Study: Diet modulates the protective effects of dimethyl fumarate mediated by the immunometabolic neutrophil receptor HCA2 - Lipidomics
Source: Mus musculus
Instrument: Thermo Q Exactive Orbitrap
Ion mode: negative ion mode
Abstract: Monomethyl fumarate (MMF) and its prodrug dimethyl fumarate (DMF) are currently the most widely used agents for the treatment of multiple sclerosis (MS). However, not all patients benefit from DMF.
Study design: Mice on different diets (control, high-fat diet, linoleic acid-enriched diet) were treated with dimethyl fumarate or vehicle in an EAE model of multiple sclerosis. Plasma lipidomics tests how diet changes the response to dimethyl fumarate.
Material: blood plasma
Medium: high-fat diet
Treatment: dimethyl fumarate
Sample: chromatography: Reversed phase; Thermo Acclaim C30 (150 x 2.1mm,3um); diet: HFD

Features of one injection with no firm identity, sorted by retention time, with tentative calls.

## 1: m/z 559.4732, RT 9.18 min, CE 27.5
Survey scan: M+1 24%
+ below 5%: [110.888 / 154.990]
++ 5-20%: [91.977 / 497.473 [C35H61O- loss of CH2O3] / 541.463 [C36H61O3- loss of H2O]]
++++ above 50% of base peak: [559.473 [precursor]]
Assignment: A weak lead: FA 36:4;O2, C36H64O4, [M-H]-. Confidence 0.53.

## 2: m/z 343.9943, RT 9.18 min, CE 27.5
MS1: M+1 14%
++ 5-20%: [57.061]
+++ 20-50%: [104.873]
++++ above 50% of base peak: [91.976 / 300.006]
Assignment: Reads as inorganic or metal-containing ion. This scan alone may not settle the call. Confidence 0.78.

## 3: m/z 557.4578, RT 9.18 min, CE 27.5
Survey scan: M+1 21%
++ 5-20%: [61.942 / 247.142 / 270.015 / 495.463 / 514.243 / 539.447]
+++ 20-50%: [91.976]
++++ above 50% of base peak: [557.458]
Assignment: Ion C36H61O4-, likely [M-H]- of C36H62O4; structure open.

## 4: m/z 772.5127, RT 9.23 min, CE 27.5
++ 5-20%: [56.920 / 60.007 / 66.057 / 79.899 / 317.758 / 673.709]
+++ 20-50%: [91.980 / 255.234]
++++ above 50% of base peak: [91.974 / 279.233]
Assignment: Best ion formula, uncertain: C41H75NO10P-.

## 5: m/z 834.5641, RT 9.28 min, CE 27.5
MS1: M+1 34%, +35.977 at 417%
++ 5-20%: [63.894]
+++ 20-50%: [73.016 / 76.029 / 173.169 / 255.032 / 428.846 / 464.315 / 552.004 / 594.616]
++++ above 50% of base peak: [91.974 / 283.244 [C21H31-] / 327.233]
Assignment: Probably PC O-38:7, C46H80NO7P, as [M+HCOO]-. Confidence 0.71.

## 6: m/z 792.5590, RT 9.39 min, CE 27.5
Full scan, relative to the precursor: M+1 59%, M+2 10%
++ 5-20%: [76.049 / 90.923 / 91.978 / 120.831 / 133.002 / 168.044 [C4H11NO4P-] / 171.866 / 239.972 / 489.366 / 777.172]
+++ 20-50%: [255.234 [C16H31O2-]]
++++ above 50% of base peak: [279.232 [C18H31O2-] / 281.248 [C18H33O2-] / 303.233 [C20H31O2-]]
Assignment: Tentatively PE-NMe2(20:4(8Z,11Z,14Z,17Z)/18:1(11Z)), CCC=CCC=CCC=CCC=CCCCCCCC(=O)OCC(COP(=O)(O)OCCN(C)C)OC(=O)CCCCCCCCCC=CCCCCCC or a related isomer (C45H80NO8P, [M-H]-). Confidence 0.52.
Candidates for C45H80NO8P [M-H]-, with the chance of each: PE-NMe2(20:4(8Z,11Z,14Z,17Z)/18:1(11Z)), CCC=CCC=CCC=CCC=CCCCCCCC(=O)OCC(COP(=O)(O)OCCN(C)C)OC(=O)CCCCCCCCCC=CCCCCCC, p=10%; PE-NMe2(18:1(11Z)/20:4(8Z,11Z,14Z,17Z)), CCC=CCC=CCC=CCC=CCCCCCCC(=O)OC(COC(=O)CCCCCCCCCC=CCCCCCC)COP(=O)(O)OCCN(C)C, p=8%; something else, p=82%

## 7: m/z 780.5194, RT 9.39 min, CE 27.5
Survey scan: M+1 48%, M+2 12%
+ below 5%: [269.248 / 375.230]
++ 5-20%: [91.977 / 259.243 [C19H31-] / 494.287 [C23H45NO8P-]]
++++ above 50% of base peak: [303.233 [C20H31O2-]]
Assignment: Best ion formula, uncertain: C43H75NO9P-. Confidence 0.66.
Candidates for C43H76NO9P [M-H]-, with the chance of each: CCCCCC=CCC=CCC=CCC=CCCCC(=O)OC(COC(C)=O)COP(=O)(O)OCCNC(=O)CCCCCCCCCCCCCCC, p=21%; CCCCCC=CCC=CCC=CCC=CCCCC(=O)OCC(COP(=O)(O)OCCNC(=O)CCCCCCCCCCCCCCC)OC(C)=O, p=8%; something else, p=71%

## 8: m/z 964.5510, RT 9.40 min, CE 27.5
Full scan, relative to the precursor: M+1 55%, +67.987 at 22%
++ 5-20%: [100.931 / 121.901 / 179.167 / 266.784 / 277.290 [C20H37-] / 308.674 / 632.821 / 696.261 / 922.908]
+++ 20-50%: [91.977]
++++ above 50% of base peak: [112.987]
Assignment: Best ion formula, uncertain: C49H82F3NO12P-. Another ion of the same compound would help confirm this. Confidence 0.73.

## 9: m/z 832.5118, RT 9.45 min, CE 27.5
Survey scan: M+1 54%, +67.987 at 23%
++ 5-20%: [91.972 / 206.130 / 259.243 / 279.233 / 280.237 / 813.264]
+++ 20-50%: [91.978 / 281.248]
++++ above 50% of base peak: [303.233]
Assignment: A weak lead: PE 38:5, C43H76NO8P, [M-H+HCOONa]-. Another ion of the same compound would help confirm this. Confidence 0.64.

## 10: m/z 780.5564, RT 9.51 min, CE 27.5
+ below 5%: [277.735]
++ 5-20%: [91.976 / 259.243 [C19H31-] / 269.249 [C17H33O2-] / 494.288 [C23H45NO8P-]]
++++ above 50% of base peak: [303.233 [C20H31O2-]]
Assignment: Ion C44H79NO8P-, likely [M-H]- of C44H80NO8P; structure open. Class: Glycerophospholipids. Confidence 0.79. The spectrum may be mixed.
Candidates for C44H80NO8P [M-H]-, with the chance of each: CCCCCC=CCC=CCC=CCC=CCCCC(=O)OC(COC(=O)CCCCCCCCCCCCCCCC)COP(=O)(O)OCCN(C)C (in silico), p=12%; CCCCCC=CCC=CCC=CCC=CCCCC(=O)OCC(COP(=O)(O)OCCN(C)C)OC(=O)CCCCCCCCCCCCCCCC (in silico), p=4%; something else, p=84%

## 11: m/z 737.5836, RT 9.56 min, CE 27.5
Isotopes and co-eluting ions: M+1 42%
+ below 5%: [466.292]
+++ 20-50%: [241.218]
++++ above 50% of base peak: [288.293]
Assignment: Ranked ion formulas (unconfirmed): C39H82N2O8P- (score 0.25, explains 100%); C39H81N2O10- (score 0.08, explains 100%).

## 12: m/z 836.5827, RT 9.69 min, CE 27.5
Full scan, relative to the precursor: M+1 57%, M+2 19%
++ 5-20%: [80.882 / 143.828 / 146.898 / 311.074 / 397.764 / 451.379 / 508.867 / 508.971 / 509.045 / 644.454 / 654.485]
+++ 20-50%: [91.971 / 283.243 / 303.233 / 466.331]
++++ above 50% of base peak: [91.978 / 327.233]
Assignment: The ion is C47H83NO9P-. Much of the strong signal is not assigned to this ion.

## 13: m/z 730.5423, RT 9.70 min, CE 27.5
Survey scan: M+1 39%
+++ 20-50%: [126.123 / 131.078 / 241.219 [C15H29O2-] / 255.233 [C16H31O2-] / 449.156 / 615.302]
++++ above 50% of base peak: [91.975 / 267.233 [C17H31O2-] / 281.249 [C18H33O2-]]
Assignment: Ion C40H77NO8P-, likely [M-H]- of C40H78NO8P; structure open. Class: Glycerophospholipids. Confidence 0.89.

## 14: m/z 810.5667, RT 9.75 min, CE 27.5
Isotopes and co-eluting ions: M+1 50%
+ below 5%: [446.303 [C23H45NO5P-]]
++ 5-20%: [259.243 [C19H31-] / 464.315 [C23H47NO6P-] / 750.545 [C43H77NO7P- loss of C2H4O2]]
++++ above 50% of base peak: [303.233 [C20H31O2-]]
Assignment: A weak lead: PC O-36:5, C44H80NO7P, [M+HCOO]-. Confidence 0.54.

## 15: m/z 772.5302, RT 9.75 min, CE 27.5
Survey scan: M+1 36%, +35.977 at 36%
++ 5-20%: [59.014 [C2H3O2-] / 221.904 / 437.755 / 465.432 [C30H57O3-]]
+++ 20-50%: [283.243 [C21H31-] / 462.301]
++++ above 50% of base peak: [91.976 / 327.234]
Assignment: The ion is C45H75NO7P-. Class: Glycerophospholipids. Confidence 1.00.

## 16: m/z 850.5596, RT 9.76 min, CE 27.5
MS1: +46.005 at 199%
+++ 20-50%: [229.973 [C3H5NO9P-] / 291.978 / 521.595]
++++ above 50% of base peak: [91.978 / 255.234 [C16H31O2-] / 327.233]
Assignment: Best ion formula, uncertain: C47H81NO10P-. Confidence 0.59.

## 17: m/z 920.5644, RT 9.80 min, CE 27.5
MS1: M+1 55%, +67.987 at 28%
+ below 5%: [127.935 / 340.359 [C22H46NO-] / 476.654 / 501.599 / 514.444 / 635.335 / 765.294]
++ 5-20%: [91.977 / 792.620]
++++ above 50% of base peak: [112.987 [C4HO4-]]
Assignment: A weak lead: PS 42:7, C48H80NO10P, [M+CH3COO]-. Confidence 0.61.

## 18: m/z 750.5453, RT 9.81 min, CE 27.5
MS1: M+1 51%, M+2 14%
+ below 5%: [67.034 / 71.047]
++ 5-20%: [91.972 / 91.978 / 259.244 [C19H31-] / 446.306 [C23H45NO5P-] / 464.317 [C23H47NO6P-]]
++++ above 50% of base peak: [303.233 [C20H31O2-]]
Assignment: Ion C43H77NO7P-, likely [M-H]- of C43H78NO7P; structure open. Confidence 0.82.

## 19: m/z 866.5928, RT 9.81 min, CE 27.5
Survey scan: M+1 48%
+ below 5%: [69.048 / 74.881 / 338.716 / 347.399 / 350.107 [C20H16NO5-] / 355.211 [C19H31O6-] / 614.317 [C30H49NO10P-]]
++ 5-20%: [91.972 / 91.978 / 112.987 [C4HO4-] / 168.045 / 255.236 [C16H31O2-] / 259.244 [C19H31-] / 329.249 [C22H33O2-] / 520.341 [C26H51NO7P-] / 792.608]
+++ 20-50%: [295.264 [C19H35O2-]]
++++ above 50% of base peak: [303.233 [C20H31O2-]]
Assignment: Best ion formula, uncertain: C48H85NO10P-.

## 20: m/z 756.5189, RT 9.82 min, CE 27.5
+ below 5%: [302.071 / 389.982]
++ 5-20%: [91.976 / 269.249 [C17H33O2-] / 279.202 / 281.248 [C18H33O2-]]
++++ above 50% of base peak: [279.233 [C18H31O2-]]
Assignment: Ion C41H75NO9P-, likely [M-H]- of C41H76NO9P; structure open. Class: Glycerophospholipids. Confidence 0.71. The spectrum may be mixed.

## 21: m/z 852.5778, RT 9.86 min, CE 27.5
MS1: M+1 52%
+ below 5%: [224.070 / 231.213 [C17H27-] / 791.610]
++ 5-20%: [88.073 / 91.974 / 169.047 / 303.232 [C20H31O2-] / 480.311 [C23H47NO7P-]]
+++ 20-50%: [78.959 [O3P-] / 285.259 [C21H33-]]
++++ above 50% of base peak: [168.044 [C4H11NO4P-] / 255.233 [C16H31O2-] / 329.249 [C22H33O2-] / 792.612]
Assignment: The ion is C47H83NO10P-. Class: Glycerophospholipids. This scan alone may not settle the call. Confidence 0.97.

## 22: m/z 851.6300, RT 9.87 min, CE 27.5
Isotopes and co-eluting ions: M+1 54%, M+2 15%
++ 5-20%: [78.959 [O3P-] / 87.961]
++++ above 50% of base peak: [168.044 [C4H11NO4P-] / 791.608 [C46H84N2O6P- loss of C2H4O2]]
Assignment: A weak lead: SM 42:5;O2, C47H87N2O6P, [M+HCOO]-. Confidence 0.64.
